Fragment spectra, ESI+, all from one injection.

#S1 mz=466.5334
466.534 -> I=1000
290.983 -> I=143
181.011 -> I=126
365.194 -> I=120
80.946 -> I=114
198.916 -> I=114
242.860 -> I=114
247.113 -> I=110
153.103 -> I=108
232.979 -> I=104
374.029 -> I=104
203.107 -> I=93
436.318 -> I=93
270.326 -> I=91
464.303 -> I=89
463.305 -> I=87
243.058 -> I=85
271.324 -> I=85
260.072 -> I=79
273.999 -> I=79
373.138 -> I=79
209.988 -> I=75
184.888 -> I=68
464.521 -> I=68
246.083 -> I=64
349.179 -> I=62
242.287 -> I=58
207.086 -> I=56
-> Tentative composition C32H68N+. A better scan would help confirm this. Much of the strong signal is not assigned to this ion. RT 795 s.

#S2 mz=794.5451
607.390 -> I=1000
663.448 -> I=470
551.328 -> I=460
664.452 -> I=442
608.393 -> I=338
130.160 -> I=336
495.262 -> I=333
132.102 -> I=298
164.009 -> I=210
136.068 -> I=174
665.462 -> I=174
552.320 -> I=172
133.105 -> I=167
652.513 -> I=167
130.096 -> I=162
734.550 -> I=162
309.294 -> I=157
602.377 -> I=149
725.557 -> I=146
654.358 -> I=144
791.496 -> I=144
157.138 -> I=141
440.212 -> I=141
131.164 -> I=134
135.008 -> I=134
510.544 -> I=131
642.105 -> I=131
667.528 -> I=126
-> Low-mass fragments fit 130.160 C8H20N+, 130.096 C5H12N3O+. RT 772 s.

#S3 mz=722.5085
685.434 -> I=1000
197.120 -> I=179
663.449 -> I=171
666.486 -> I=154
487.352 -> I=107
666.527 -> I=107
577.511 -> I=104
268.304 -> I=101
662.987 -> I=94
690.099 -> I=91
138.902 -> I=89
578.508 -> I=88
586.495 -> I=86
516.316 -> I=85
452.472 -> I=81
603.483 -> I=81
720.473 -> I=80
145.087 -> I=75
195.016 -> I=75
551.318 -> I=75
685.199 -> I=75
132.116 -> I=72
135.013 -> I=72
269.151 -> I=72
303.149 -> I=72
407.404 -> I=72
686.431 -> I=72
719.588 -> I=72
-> Not annotated. RT 769 s.

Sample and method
Source given for the study: Homo sapiens
Instrument: maXis
Study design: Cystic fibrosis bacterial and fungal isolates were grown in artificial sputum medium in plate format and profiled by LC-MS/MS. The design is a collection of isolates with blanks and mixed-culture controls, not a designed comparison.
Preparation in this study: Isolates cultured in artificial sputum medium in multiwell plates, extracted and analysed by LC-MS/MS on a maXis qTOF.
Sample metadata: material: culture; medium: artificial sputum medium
Data set: CF Strains ASM Media
